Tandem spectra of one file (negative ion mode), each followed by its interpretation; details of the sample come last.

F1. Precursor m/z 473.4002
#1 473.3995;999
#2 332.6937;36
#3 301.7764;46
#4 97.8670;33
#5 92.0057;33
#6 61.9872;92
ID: Best ion formula, uncertain: C31H53O3-. A better scan would help confirm this. Elutes at 10.8 min. Collision energy 40.

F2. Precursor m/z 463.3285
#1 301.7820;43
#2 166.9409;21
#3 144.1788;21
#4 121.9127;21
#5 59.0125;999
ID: Best ion formula, uncertain: C24H47O8-. Elutes at 10.9 min. Collision energy 40.

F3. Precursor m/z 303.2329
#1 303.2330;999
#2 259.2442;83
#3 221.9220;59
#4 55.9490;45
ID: Ion formula C20H31O2-; adduct and structure open. A better scan would help confirm this. Elutes at 10.9 min. Collision energy 40.

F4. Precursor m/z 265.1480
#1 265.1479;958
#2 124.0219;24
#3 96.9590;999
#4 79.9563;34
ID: Best ion formula, uncertain: C12H25O4S-. (p = 0.52). Elutes at 10.9 min. Collision energy 40.
Peak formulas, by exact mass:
  265.1479 precursor
  96.9590 HO4S-
Ranked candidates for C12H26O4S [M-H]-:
  Dodecyl sulfate, CCCCCCCCCCCCOS(=O)(=O)O (0.27)
  other (0.73)

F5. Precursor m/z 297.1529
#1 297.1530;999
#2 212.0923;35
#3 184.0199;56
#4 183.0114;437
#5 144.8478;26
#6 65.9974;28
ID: Likely metal adduct ion. (p = 0.59). Elutes at 10.9 min. Collision energy 40.

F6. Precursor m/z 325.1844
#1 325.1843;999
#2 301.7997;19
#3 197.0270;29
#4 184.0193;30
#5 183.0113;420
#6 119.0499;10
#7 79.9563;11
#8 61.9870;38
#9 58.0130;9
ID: Tentatively 4-dodecan-6-ylbenzenesulfonic acid, CCCCCCC(CCCCC)c1ccc(S(=O)(=O)O)cc1 or a related isomer (C18H30O3S, [M-H]-). (p = 0.52). Elutes at 10.9 min. Collision energy 40.
Peak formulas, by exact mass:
  325.1843 precursor
  197.0270 C9H9O3S-
  183.0113 C8H7O3S-
Ranked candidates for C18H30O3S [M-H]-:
  4-dodecan-3-ylbenzenesulfonic acid, CCCCCCCCCC(CC)c1ccc(S(=O)(=O)O)cc1 (0.30)
  4-dodecan-2-ylbenzenesulfonic acid, CCCCCCCCCCC(C)c1ccc(S(=O)(=O)O)cc1 (0.09)
  4-dodecan-6-ylbenzenesulfonic acid, CCCCCCC(CCCCC)c1ccc(S(=O)(=O)O)cc1 (0.03)
  4-(4,6,8-trimethylnonan-3-yl)benzenesulfonic acid, CCC(c1ccc(S(=O)(=O)O)cc1)C(C)CC(C)CC(C)C (0.03)
  other (0.55)

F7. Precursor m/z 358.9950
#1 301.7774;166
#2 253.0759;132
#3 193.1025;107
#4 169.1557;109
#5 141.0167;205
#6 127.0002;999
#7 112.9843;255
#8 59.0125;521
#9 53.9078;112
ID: Reads as salt cluster ion (C8H9O8F3Na3-). (p = 0.96). Elutes at 10.9 min. Collision energy 40.

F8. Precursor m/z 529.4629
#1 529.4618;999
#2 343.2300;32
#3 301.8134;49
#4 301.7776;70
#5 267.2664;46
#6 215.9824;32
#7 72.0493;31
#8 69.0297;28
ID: Best ion formula, uncertain: C35H61O3-. A better scan would help confirm this. Elutes at 10.9 min. Collision energy 40.

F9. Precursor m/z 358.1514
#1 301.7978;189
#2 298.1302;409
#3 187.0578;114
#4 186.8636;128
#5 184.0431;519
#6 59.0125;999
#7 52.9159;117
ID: Best ion formula, uncertain: C16H24NO8-. Elutes at 10.9 min. Collision energy 40.

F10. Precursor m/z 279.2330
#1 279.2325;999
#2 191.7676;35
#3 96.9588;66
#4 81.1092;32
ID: Best ion formula, uncertain: C18H31O2-. Elutes at 10.9 min. Collision energy 40.

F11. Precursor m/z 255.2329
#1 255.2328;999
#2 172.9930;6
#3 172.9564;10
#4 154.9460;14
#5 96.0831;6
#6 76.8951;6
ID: Best ion formula, uncertain: C16H31O2-. Elutes at 10.9 min. Collision energy 40.

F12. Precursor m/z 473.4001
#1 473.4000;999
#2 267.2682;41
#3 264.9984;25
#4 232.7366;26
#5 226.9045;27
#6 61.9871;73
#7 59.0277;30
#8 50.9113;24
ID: Best ion formula, uncertain: C31H53O3-. A better scan would help confirm this. Elutes at 10.9 min. Collision energy 40.

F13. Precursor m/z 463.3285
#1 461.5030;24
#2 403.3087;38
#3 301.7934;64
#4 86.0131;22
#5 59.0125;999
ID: Best ion formula, uncertain: C24H47O8-. A better scan would help confirm this. Elutes at 10.9 min. Collision energy 40.

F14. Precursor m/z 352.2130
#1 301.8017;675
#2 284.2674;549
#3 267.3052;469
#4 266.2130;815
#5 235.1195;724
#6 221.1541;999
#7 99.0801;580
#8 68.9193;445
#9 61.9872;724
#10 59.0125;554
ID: Best ion formula, uncertain: C19H30NO5-. A better scan would help confirm this. Elutes at 10.9 min. Collision energy 40.

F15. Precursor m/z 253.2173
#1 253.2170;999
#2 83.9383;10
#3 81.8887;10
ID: Best ion formula, uncertain: C16H29O2-. A better scan would help confirm this. Elutes at 10.9 min. Collision energy 40.

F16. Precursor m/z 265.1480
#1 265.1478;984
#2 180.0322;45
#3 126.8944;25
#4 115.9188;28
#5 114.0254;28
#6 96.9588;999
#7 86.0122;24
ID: Best ion formula, uncertain: C12H25O4S-. Elutes at 10.9 min. Collision energy 40.

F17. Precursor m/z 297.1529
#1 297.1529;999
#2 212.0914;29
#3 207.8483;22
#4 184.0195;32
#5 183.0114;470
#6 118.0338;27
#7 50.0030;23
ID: Likely metal adduct ion. (p = 0.59). Elutes at 10.9 min. Collision energy 40.

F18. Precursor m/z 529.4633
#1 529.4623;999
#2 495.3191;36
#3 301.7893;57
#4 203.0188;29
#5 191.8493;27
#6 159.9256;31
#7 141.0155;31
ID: Best ion formula, uncertain: C35H61O3-. A better scan would help confirm this. Elutes at 10.9 min. Collision energy 40.

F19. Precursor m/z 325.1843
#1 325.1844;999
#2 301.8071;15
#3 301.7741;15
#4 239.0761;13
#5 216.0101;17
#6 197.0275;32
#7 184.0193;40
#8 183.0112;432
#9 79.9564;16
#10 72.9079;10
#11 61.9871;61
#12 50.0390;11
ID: Ion formula C18H29O3S-; adduct and structure open. A better scan would help confirm this. (p = 0.98). Elutes at 10.9 min. Collision energy 40.
Peak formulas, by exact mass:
  325.1844 precursor
  197.0275 C9H9O3S-
  183.0112 C8H7O3S-

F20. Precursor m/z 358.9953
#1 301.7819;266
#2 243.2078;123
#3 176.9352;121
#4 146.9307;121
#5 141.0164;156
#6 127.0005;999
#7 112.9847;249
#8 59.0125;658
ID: Reads as salt cluster ion (C8H9O8F3Na3-). (p = 0.96). Elutes at 11.0 min. Collision energy 40.

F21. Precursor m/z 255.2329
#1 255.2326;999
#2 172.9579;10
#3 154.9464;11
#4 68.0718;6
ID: Best ion formula, uncertain: C16H31O2-. A better scan would help confirm this. Elutes at 11.0 min. Collision energy 40.

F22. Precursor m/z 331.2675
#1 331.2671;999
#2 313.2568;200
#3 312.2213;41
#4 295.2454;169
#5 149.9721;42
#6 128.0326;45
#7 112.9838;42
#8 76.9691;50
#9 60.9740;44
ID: Neutral losses: H2O to 313.2568, 2 H2O to 295.2454. Candidate ion formulas, none certain: C19H39O2S- (41% of fragment height). If right, neutral C19H40O2S, [M-H]-. Assuming C19H39O2S-: assigned ions: 313.2568 C19H37OS-, 295.2454 C19H35S-. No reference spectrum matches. Elutes at 11.0 min. Collision energy 40.

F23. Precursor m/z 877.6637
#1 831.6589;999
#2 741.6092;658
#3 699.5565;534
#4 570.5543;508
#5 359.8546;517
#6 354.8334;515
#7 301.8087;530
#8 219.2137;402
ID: Best ion formula, uncertain: C48H93O13-. Elutes at 11.0 min. Collision energy 40.

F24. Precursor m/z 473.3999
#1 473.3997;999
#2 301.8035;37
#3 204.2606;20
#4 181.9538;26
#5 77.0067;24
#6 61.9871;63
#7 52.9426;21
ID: Best ion formula, uncertain: C31H53O3-. A better scan would help confirm this. Elutes at 11.0 min. Collision energy 40.

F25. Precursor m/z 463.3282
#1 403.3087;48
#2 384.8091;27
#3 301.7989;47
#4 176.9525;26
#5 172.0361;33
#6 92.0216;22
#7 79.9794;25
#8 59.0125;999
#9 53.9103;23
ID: Best ion formula, uncertain: C24H47O8-. A better scan would help confirm this. Elutes at 11.0 min. Collision energy 40.

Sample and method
Species: Homo sapiens; Rickettsia parkeri
Acquired on: Thermo Q Exactive HF hybrid Orbitrap
Preparation in this study: Cells washed in PBS, scraped, extracted in ice-cold methanol with internal lipid standards; HILIC metabolomics and lipidomics on Q Exactive HF, positive and negative mode separately, full MS-ddMS2.
Treatment: Rickettsia parkeri infection
Time: 4 days
Strain: A549
Material: A549 cells
Project: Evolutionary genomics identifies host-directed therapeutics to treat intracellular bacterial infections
